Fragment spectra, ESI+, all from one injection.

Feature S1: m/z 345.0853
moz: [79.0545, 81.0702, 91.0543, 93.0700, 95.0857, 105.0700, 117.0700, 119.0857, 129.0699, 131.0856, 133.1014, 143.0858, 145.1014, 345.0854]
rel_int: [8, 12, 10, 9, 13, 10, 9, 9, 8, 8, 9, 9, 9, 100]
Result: Low-mass fragments fit 143.0858 C11H11+, 133.1014 C10H13+, 131.0856 C10H11+, 129.0699 C10H9+, 119.0857 C9H11+, 117.0700 C9H9+, 105.0700 C8H9+, 95.0857 C7H11+, 93.0700 C7H9+, 91.0543 C7H7+, 81.0702 C6H9+, 79.0545 C6H7+. Formula candidates: C19H22BrO+ (95% of fragment height). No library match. Elutes at 638 s.

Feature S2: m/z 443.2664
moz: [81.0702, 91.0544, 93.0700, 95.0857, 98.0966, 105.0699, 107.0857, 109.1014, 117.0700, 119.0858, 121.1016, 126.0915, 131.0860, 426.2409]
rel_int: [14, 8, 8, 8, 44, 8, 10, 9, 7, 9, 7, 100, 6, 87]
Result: Losses from the precursor: NH3 to 426.2409. Low-mass fragments fit 131.0860 C10H11+, 126.0915 C7H12NO+, 121.1016 C9H13+, 119.0858 C9H11+, 117.0700 C9H9+, 109.1014 C8H13+, 107.0857 C8H11+, 105.0699 C8H9+, 98.0966 C6H12N+, 95.0857 C7H11+, 93.0700 C7H9+, 91.0544 C7H7+, 81.0702 C6H9+. Formula candidates: C27H36N2NaO2+ (97% of fragment height). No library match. Elutes at 639 s.

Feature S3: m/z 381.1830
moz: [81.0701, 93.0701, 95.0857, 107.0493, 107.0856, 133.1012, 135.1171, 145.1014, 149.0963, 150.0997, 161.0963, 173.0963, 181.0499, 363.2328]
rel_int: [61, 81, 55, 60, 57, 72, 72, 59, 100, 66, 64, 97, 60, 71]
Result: Ion formula probably C22H30KO3+. Another ion of the same compound would help confirm this. (p = 0.53). Elutes at 640 s.
Fragment ions: 81.0701 C6H9+; 93.0701 C7H9+; 95.0857 C7H11+; 107.0493 C7H7O+; 107.0856 C8H11+; 133.1012 C10H13+; 135.1171 C10H15+; 145.1014 C11H13+; 149.0963 C10H13O+; 161.0963 C11H13O+; 173.0963 C12H13O+

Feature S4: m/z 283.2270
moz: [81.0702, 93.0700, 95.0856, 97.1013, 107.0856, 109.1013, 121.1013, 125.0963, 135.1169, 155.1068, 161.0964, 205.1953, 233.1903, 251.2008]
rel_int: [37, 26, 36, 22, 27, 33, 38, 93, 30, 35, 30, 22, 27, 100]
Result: A weak lead: FA 16:2;O methyl ester, C17H30O3, [M+H]+. (p = 0.83). Elutes at 641 s.
Fragment ions: 81.0702 C6H9+; 93.0700 C7H9+; 95.0856 C7H11+; 97.1013 C7H13+; 107.0856 C8H11+; 109.1013 C8H13+; 121.1013 C9H13+; 125.0963 C8H13O+; 135.1169 C10H15+; 155.1068 C9H15O2+; 205.1953 C15H25+ (C2H6O3 lost); 233.1903 C16H25O+ (CH6O2 lost); 251.2008 C16H27O2+ (CH4O lost)

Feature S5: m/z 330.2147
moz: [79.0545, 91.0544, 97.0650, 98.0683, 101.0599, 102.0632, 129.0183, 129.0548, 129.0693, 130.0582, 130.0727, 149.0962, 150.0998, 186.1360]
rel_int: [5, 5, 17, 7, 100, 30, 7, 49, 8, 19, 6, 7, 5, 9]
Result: Ion formula C21H29O3+; adduct and structure open. The selected precursor is its M+1 isotope peak. (p = 0.90). Elutes at 642 s.

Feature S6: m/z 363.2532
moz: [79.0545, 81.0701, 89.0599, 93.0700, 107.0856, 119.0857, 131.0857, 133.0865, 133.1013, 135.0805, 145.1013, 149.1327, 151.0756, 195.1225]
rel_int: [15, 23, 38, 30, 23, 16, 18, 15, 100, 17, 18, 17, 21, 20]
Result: Likely formula C22H34O4 ([M+H]+, ion C22H35O4+). (p = 0.87). Elutes at 642 s.
Fragment ions: 79.0545 C6H7+; 81.0701 C6H9+; 93.0700 C7H9+; 107.0856 C8H11+; 119.0857 C9H11+; 131.0857 C10H11+; 133.1013 C10H13+; 135.0805 C9H11O+; 145.1013 C11H13+; 149.1327 C11H17+; 151.0756 C9H11O2+

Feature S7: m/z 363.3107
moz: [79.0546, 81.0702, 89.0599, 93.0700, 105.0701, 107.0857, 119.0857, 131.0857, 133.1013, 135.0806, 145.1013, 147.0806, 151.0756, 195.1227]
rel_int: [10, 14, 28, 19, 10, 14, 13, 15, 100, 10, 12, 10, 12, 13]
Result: Tentatively 3,6,9,12-Tetraoxatetracosan-1-ol, CCCCCCCCCCCCOCCOCCOCCOCCO or a related isomer (C20H42O5, [M+H]+). (p = 0.55). Elutes at 643 s.
Fragment ions: 79.0546 C6H7+; 81.0702 C6H9+; 93.0700 C7H9+; 105.0701 C8H9+; 107.0857 C8H11+; 119.0857 C9H11+; 131.0857 C10H11+; 133.1013 C10H13+; 135.0806 C9H11O+; 145.1013 C11H13+; 195.1227 C8H19O5+

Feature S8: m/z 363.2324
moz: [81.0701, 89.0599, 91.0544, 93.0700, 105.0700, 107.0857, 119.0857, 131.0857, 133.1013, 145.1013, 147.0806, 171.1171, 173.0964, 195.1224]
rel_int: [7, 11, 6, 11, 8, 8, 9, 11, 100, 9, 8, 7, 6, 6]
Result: Ion formula probably C25H31O2+. (p = 0.61). Elutes at 643 s.
Fragment ions: 81.0701 C6H9+; 91.0544 C7H7+; 93.0700 C7H9+; 105.0700 C8H9+; 107.0857 C8H11+; 119.0857 C9H11+; 131.0857 C10H11+; 133.1013 C10H13+; 145.1013 C11H13+; 147.0806 C10H11O+; 171.1171 C13H15+; 173.0964 C12H13O+

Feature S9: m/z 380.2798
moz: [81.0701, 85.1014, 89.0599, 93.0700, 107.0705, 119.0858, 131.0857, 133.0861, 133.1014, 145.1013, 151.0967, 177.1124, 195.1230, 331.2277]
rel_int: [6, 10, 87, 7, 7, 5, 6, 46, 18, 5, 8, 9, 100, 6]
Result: Likely formula C22H34O4 ([M+NH4]+, ion C22H38NO4+). (p = 0.91). Elutes at 644 s.
Fragment ions: 81.0701 C6H9+; 85.1014 C6H13+; 93.0700 C7H9+; 107.0705 C4H11O3+; 119.0858 C9H11+; 131.0857 C10H11+; 133.1014 C10H13+; 145.1013 C11H13+; 151.0967 C6H15O4+; 331.2277 C21H31O3+ (CH7NO lost)

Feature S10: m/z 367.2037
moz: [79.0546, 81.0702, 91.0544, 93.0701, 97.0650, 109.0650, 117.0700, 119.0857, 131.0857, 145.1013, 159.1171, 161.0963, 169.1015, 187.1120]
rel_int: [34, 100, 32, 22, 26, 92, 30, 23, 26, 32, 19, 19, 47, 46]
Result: Low-mass fragments fit 169.1015 C13H13+, 159.1171 C12H15+, 145.1013 C11H13+, 131.0857 C10H11+, 119.0857 C9H11+, 117.0700 C9H9+, 109.0650 C7H9O+, 97.0650 C6H9O+, 93.0701 C7H9+, 91.0544 C7H7+, 81.0702 C6H9+, 79.0546 C6H7+. Formula candidates: C20H32O4P+ (100% of fragment height). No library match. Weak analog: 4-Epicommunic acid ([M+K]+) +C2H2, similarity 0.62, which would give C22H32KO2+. Elutes at 644 s.

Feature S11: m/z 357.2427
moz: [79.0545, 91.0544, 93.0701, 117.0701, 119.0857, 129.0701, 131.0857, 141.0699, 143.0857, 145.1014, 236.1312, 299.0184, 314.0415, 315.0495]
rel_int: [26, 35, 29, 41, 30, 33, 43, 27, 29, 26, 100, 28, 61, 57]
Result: Ion formula probably C23H33O3+. A better scan would help confirm this. (p = 0.74). Elutes at 645 s.
Fragment ions: 79.0545 C6H7+; 91.0544 C7H7+; 93.0701 C7H9+; 117.0701 C9H9+; 119.0857 C9H11+; 129.0701 C10H9+; 131.0857 C10H11+; 141.0699 C11H9+; 143.0857 C11H11+; 145.1014 C11H13+

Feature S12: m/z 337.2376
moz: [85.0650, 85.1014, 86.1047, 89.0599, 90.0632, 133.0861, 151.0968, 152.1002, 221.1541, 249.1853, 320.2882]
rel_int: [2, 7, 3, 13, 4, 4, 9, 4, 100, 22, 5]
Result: Likely formula C20H32O4 ([M+H]+, ion C20H33O4+). (p = 0.88). Elutes at 648 s.
Fragment ions: 85.1014 C6H13+; 151.0968 C6H15O4+; 221.1541 C14H21O2+; 249.1853 C16H25O2+ (C4H8O2 lost)

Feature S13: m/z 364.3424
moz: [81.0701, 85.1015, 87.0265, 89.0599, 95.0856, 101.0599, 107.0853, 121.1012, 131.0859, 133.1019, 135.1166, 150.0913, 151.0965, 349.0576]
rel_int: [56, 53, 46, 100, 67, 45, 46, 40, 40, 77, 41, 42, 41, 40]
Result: Ion formula probably C20H46NO4+. A better scan would help confirm this. (p = 0.74). Elutes at 648 s.
Fragment ions: 81.0701 C6H9+; 85.1015 C6H13+; 95.0856 C7H11+; 101.0599 C5H9O2+; 107.0853 C8H11+; 121.1012 C9H13+; 133.1019 C10H13+; 135.1166 C10H15+; 151.0965 C6H15O4+

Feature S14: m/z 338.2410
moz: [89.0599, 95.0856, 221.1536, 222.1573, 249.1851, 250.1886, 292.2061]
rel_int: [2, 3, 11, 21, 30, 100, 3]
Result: Ion formula C20H33O4+; adduct and structure open. The selected precursor is its M+1 isotope peak. Elutes at 649 s.

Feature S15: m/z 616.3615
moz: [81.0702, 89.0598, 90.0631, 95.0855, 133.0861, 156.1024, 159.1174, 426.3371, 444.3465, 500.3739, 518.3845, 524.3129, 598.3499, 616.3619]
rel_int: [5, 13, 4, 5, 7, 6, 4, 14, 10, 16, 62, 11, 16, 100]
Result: Losses from the precursor: H3PO4 to 518.3845. Formula candidates: C31H55NO9P+ (83% of fragment height). The first would be C31H54NO9P as [M+H]+. If C31H55NO9P+: peaks explained: 598.3499 C31H53NO8P+, 524.3129 C28H47NO6P+, 518.3845 C31H52NO5+, 444.3465 C28H46NO3+, 426.3371 C28H44NO2+, 159.1174 C12H15+, 156.1024 C8H14NO2+, 95.0855 C7H11+, 81.0702 C6H9+. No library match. Elutes at 651 s.

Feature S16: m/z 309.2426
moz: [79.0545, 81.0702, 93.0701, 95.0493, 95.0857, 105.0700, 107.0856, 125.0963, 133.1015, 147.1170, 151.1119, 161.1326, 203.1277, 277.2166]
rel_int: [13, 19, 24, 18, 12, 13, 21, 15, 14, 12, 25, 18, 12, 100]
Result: Probably FA 18:3;O methyl ester, C19H32O3, as [M+H]+. (p = 0.75). Elutes at 653 s.
Fragment ions: 79.0545 C6H7+; 81.0702 C6H9+; 93.0701 C7H9+; 95.0493 C6H7O+; 95.0857 C7H11+; 105.0700 C8H9+; 107.0856 C8H11+; 125.0963 C8H13O+; 133.1015 C10H13+; 147.1170 C11H15+; 151.1119 C10H15O+; 161.1326 C12H17+; 277.2166 C18H29O2+ (CH4O lost)

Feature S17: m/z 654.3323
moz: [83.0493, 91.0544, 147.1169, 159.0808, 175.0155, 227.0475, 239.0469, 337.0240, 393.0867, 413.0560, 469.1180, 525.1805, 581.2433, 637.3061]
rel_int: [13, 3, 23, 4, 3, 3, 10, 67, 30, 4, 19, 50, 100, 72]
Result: [M+NH4]+ of C33H50O8P2; best candidate, uncertain: CC(C)(C)c1ccc(OP2(=O)OCC3(CO2)COP(=O)(Oc2ccc(C(C)(C)C)cc2C(C)(C)C)OC3)c(C(C)(C)C)c1. Class: Organic phosphoric acids and derivatives. (p = 0.66). Elutes at 656 s.
Chance of each structure for C33H50O8P2 [M+NH4]+: CC(C)(C)c1ccc(OP2(=O)OCC3(CO2)COP(=O)(Oc2ccc(C(C)(C)C)cc2C(C)(C)C)OC3)c(C(C)(C)C)c1 0.66; not listed 0.34
Fragment ions: 83.0493 C5H7O+; 147.1169 C11H15+; 239.0469 C11H12O4P+; 337.0240 C11H15O8P2+; 393.0867 C15H23O8P2+; 413.0560 C17H19O8P2+; 469.1180 C21H27O8P2+; 525.1805 C25H35O8P2+; 581.2433 C29H43O8P2+ (C4H11N lost); 637.3061 C33H51O8P2+ (NH3 lost)

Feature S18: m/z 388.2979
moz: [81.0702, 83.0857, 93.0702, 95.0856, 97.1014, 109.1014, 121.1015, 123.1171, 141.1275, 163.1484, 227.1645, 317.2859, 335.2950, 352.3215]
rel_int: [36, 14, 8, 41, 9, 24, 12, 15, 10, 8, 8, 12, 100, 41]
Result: Losses from the precursor: HCl to 352.3215. Low-mass fragments fit 163.1484 C12H19+, 141.1275 C9H17O+, 123.1171 C9H15+, 121.1015 C9H13+, 109.1014 C8H13+, 97.1014 C7H13+, 95.0856 C7H11+, 93.0702 C7H9+, 83.0857 C6H11+, 81.0702 C6H9+. No formula scored well. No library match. Elutes at 657 s.

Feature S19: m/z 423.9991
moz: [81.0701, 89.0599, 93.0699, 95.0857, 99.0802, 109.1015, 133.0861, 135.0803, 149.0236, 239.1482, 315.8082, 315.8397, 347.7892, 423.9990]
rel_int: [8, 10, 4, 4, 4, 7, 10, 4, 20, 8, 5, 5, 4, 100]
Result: Low-mass fragments fit 135.0803 C9H11O+, 133.0861 C6H13O3+, 109.1015 C8H13+, 99.0802 C6H11O+, 95.0857 C7H11+, 93.0699 C7H9+, 89.0599 C4H9O2+, 81.0701 C6H9+. No formula scored well. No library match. Elutes at 658 s.

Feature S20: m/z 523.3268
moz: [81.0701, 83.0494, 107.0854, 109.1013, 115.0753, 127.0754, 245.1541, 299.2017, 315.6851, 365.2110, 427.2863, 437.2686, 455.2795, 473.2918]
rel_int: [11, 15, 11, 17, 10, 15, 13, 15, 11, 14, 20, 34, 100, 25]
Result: Likely formula C29H46O8 ([M+H]+, ion C29H47O8+). (p = 0.84). Elutes at 660 s.
Fragment ions: 81.0701 C6H9+; 83.0494 C5H7O+; 107.0854 C8H11+; 109.1013 C8H13+; 115.0753 C6H11O2+; 127.0754 C7H11O2+; 245.1541 C16H21O2+; 299.2017 C20H27O2+; 437.2686 C28H37O4+ (CH10O4 lost); 455.2795 C28H39O5+ (CH8O3 lost)

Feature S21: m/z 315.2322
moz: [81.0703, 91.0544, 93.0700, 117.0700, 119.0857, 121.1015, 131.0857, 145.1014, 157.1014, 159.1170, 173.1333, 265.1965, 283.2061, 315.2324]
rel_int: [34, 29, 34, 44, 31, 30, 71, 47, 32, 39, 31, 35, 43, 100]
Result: A weak lead: FA 20:5;O methyl ester, C21H32O3, [M+H-H2O]+. (p = 0.84). Elutes at 664 s.
Fragment ions: 81.0703 C6H9+; 91.0544 C7H7+; 93.0700 C7H9+; 117.0700 C9H9+; 119.0857 C9H11+; 121.1015 C9H13+; 131.0857 C10H11+; 145.1014 C11H13+; 157.1014 C12H13+; 159.1170 C12H15+; 173.1333 C13H17+; 283.2061 C20H27O+ (CH4O lost); 315.2324 C21H31O2+ (precursor)

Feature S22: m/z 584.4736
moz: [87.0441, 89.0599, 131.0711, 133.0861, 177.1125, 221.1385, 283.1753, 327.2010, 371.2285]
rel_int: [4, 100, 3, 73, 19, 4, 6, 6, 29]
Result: Tentatively CCCCCCCCCCCCCCOCCOCCOCCOCCOCCOCCOCCOCCO or a related isomer (C30H62O9, [M+NH4]+). Class: Organooxygen compounds. (p = 0.60). Elutes at 665 s.
Chance of each structure for C30H62O9 [M+NH4]+: CCCCCCCCCCCCCCOCCOCCOCCOCCOCCOCCOCCOCCO 0.60; not listed 0.40
Fragment ions: 89.0599 C4H9O2+; 133.0861 C6H13O3+; 177.1125 C8H17O4+; 283.1753 C12H27O7+; 327.2010 C14H31O8+; 371.2285 C16H35O9+

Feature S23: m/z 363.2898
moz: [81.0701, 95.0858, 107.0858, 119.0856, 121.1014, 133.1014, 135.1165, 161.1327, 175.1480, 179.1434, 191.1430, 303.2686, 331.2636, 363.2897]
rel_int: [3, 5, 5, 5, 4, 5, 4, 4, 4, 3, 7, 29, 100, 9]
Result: Likely formula C23H38O3 ([M+H]+, ion C23H39O3+). (p = 0.90). Elutes at 673 s.
Fragment ions: 95.0858 C7H11+; 107.0858 C8H11+; 119.0856 C9H11+; 133.1014 C10H13+; 175.1480 C13H19+; 191.1430 C13H19O+; 303.2686 C21H35O+ (C2H4O2 lost); 331.2636 C22H35O2+ (CH4O lost); 363.2897 C23H39O3+ (precursor)

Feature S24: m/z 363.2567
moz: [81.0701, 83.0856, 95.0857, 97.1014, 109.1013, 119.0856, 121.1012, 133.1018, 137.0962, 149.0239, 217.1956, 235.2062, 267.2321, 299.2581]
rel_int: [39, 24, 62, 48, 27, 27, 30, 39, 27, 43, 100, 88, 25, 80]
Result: Low-mass fragments fit 137.0962 C9H13O+, 121.1012 C9H13+, 119.0856 C9H11+, 109.1013 C8H13+, 97.1014 C7H13+, 95.0857 C7H11+, 83.0856 C6H11+, 81.0701 C6H9+. Formula candidates: C19H39O4S+ (95% of fragment height). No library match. Elutes at 677 s.

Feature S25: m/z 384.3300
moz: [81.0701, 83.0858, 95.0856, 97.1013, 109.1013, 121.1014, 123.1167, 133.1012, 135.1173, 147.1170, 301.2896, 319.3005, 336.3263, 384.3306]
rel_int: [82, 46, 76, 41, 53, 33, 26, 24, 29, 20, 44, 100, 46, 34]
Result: Likely formula C23H45NOS ([M+H]+, ion C23H46NOS+). (p = 0.85). Elutes at 705 s.
Fragment ions: 81.0701 C6H9+; 83.0858 C6H11+; 95.0856 C7H11+; 97.1013 C7H13+; 109.1013 C8H13+; 121.1014 C9H13+; 123.1167 C9H15+; 133.1012 C10H13+; 135.1173 C10H15+; 147.1170 C11H15+; 301.2896 C22H37+ (CH9NOS lost); 319.3005 C22H39O+ (CH7NS lost); 336.3263 C22H42NO+ (CH4S lost); 384.3306 C23H46NOS+ (precursor)

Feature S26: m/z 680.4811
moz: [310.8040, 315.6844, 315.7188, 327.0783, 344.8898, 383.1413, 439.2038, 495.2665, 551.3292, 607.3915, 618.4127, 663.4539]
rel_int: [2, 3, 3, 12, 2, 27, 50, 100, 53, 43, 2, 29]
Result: Likely Tris(2,4-di-tert-butylphenyl)phosphate, CC(C)(C)c1ccc(OP(=O)(Oc2ccc(C(C)(C)C)cc2C(C)(C)C)Oc2ccc(C(C)(C)C)cc2C(C)(C)C)c(C(C)(C)C)c1 (C42H63O4P, [M+NH4]+). Class: Organic phosphoric acids and derivatives. (p = 0.84). Elutes at 711 s.
Chance of each structure for C42H63O4P [M+NH4]+: Tris(2,4-di-tert-butylphenyl)phosphate, CC(C)(C)c1ccc(OP(=O)(Oc2ccc(C(C)(C)C)cc2C(C)(C)C)Oc2ccc(C(C)(C)C)cc2C(C)(C)C)c(C(C)(C)C)c1 0.84; not listed 0.16
Fragment ions: 327.0783 C18H16O4P+; 383.1413 C22H24O4P+; 439.2038 C26H32O4P+; 495.2665 C30H40O4P+; 551.3292 C34H48O4P+; 607.3915 C38H56O4P+ (C4H11N lost); 663.4539 C42H64O4P+ (NH3 lost)

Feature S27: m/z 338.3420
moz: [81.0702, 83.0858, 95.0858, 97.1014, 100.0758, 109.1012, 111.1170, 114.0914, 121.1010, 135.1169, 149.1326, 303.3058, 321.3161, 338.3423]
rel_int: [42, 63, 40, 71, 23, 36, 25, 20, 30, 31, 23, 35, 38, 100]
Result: Likely formula C22H43NO ([M+H]+, ion C22H44NO+). Class: Fatty Acyls. (p = 0.98). Elutes at 734 s.
Fragment ions: 81.0702 C6H9+; 83.0858 C6H11+; 95.0858 C7H11+; 97.1014 C7H13+; 100.0758 C5H10NO+; 109.1012 C8H13+; 111.1170 C8H15+; 114.0914 C6H12NO+; 121.1010 C9H13+; 135.1169 C10H15+; 149.1326 C11H17+; 303.3058 C22H39+ (H2O + NH3 lost); 321.3161 C22H41O+ (NH3 lost); 338.3423 C22H44NO+ (precursor)

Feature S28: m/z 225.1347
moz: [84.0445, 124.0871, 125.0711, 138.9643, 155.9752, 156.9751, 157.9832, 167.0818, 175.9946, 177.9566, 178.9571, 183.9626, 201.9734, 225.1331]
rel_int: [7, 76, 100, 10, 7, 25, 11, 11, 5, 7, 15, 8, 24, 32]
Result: Low-mass fragments fit 167.0818 C8H11N2O2+, 125.0711 C6H9N2O+, 124.0871 C6H10N3+, 84.0445 C4H6NO+. Formula candidates: C10H17N4O2+ (39% of fragment height). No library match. Elutes at 780 s.

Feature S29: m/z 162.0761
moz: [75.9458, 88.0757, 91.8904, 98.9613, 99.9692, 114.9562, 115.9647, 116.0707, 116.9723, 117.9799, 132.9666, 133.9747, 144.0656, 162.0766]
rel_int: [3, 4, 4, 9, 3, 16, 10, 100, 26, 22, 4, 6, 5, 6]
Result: Ion formula probably C6H12NO4+. This spectrum alone may not be enough to confirm it. (p = 0.84). Elutes at 780 s.
Fragment ions: 88.0757 C4H10NO+ (C2H2O3 lost); 116.0707 C5H10NO2+ (CH2O2 lost); 144.0656 C6H10NO3+ (H2O lost); 162.0766 C6H12NO4+ (precursor)

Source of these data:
Source given for the study: Ocean Environmental Samples
Instrument: Q Exactive
This injection: method: Q Exactive
Project: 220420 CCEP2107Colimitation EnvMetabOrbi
Tags: Ocean
